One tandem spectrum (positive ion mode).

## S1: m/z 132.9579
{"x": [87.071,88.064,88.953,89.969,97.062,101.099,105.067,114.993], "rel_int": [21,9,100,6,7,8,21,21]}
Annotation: Likely inorganic or metal-containing ion. This scan alone may not settle the call. Eluted at 6.6 min.

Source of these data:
Organism: Homo sapiens
Mass spectrometer: LTQ Orbitrap Velos (Thermo Scientific)
Preparation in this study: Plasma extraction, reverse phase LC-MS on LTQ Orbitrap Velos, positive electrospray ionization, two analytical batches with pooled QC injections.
Material: maternal plasma
Project: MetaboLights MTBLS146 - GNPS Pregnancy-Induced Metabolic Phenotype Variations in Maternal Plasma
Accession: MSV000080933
